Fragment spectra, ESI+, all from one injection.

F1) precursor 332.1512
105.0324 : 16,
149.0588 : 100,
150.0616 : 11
Fragments: 149.0588 C9H9O2+, 105.0324 C7H5O+. Likely Diethylene glycol dibenzoate, O=C(OCCOCCOC(=O)c1ccccc1)c1ccccc1 or a close isomer (C18H18O5, [M+NH4]+). Class: Benzene and substituted derivatives. Eluted at 563 s.
Ranked candidates for C18H18O5 [M+NH4]+: Diethylene glycol dibenzoate, O=C(OCCOCCOC(=O)c1ccccc1)c1ccccc1, p=48%; other, p=52%

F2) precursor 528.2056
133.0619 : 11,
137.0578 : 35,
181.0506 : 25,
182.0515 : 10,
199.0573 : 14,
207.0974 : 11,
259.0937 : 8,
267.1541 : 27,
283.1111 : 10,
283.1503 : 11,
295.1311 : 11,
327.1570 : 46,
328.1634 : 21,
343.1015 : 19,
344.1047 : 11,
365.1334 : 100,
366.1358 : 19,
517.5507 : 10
Best ion formula, uncertain: C24H34NO12+. Another ion of the same compound would help confirm this. Eluted at 176 s.

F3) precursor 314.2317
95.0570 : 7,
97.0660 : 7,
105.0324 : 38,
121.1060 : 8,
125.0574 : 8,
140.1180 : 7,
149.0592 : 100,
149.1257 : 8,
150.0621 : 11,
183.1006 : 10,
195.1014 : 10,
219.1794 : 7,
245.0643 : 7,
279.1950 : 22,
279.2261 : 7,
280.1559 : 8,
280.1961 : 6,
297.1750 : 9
Losses from the precursor: H2O + NH3 to 279.1950. Best ion formula, uncertain: C17H32NO4+. Eluted at 293 s.

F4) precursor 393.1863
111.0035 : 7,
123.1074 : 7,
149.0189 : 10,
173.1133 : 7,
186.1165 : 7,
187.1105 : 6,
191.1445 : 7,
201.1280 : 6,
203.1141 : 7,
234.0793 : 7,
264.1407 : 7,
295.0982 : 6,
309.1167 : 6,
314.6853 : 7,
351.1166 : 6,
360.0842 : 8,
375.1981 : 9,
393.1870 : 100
Best ion formula, uncertain: C19H30NaO7+. Another ion of the same compound would help confirm this. Eluted at 179 s.

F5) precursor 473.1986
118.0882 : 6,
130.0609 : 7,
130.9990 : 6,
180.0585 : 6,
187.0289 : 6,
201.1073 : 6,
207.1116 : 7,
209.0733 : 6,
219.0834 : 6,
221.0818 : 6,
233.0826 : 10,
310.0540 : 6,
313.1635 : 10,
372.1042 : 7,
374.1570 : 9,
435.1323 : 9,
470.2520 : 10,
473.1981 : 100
Best ion formula, uncertain: C20H34NaO11+. Another ion of the same compound would help confirm this. Eluted at 205 s.

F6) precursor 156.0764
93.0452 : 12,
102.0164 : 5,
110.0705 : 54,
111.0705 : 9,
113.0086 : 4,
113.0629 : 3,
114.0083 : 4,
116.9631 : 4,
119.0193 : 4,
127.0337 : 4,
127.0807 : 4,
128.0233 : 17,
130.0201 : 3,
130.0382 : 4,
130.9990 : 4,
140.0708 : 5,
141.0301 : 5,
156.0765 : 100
Losses from the precursor: CH2O2 to 110.0705. Fragment formulas: 110.0705 C5H8N3+, 93.0452 C5H5N2+. C6H10N3O2+; most likely C6H9N3O2 as [M+H]+. No structure assigned. Eluted at 19 s.
Ranked candidates for C6H9N3O2 [M+H]+: histidine, NC(Cc1c[nH]cn1)C(=O)O, p=30%; other, p=70%

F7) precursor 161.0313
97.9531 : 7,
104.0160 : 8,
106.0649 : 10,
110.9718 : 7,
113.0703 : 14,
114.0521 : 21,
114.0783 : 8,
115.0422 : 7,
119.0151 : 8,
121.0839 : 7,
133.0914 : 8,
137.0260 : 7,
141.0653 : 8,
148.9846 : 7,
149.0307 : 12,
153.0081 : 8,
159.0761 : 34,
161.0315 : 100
Best ion formula, uncertain: C6H6N2NaO2+. Another ion of the same compound would help confirm this. Eluted at 17 s.

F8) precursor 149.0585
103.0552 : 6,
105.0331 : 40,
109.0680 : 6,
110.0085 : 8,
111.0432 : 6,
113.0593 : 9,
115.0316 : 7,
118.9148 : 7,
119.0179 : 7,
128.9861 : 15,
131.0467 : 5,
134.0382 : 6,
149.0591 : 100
Losses from the precursor: H2O to 131.0467. Best ion formula, uncertain: C9H9O2+. Possibly formed in the source. Eluted at 34 s.

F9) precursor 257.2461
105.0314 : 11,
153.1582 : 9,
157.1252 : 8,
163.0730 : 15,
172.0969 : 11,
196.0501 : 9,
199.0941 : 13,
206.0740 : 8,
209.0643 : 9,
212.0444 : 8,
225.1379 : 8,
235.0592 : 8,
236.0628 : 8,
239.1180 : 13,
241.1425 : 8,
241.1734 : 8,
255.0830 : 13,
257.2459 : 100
Best ion formula, uncertain: C16H33O2+. This scan alone may not settle the call. Eluted at 41 s.

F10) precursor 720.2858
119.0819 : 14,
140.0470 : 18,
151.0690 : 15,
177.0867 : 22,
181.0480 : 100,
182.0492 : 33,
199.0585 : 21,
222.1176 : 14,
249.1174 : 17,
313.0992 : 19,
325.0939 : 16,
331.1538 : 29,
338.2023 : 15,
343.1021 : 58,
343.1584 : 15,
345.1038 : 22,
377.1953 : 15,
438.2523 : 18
Main product ions: 343.1021 C15H19O9+, 181.0480 C9H9O4+. Best ion formula, uncertain: C35H46NO15+. Eluted at 207 s.

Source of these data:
Organism or sample type: Homo sapiens
Mass spectrometer: maXis
Study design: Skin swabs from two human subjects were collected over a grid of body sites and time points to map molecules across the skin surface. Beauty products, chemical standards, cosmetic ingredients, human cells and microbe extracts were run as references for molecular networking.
Run details: material: skin swab
Title: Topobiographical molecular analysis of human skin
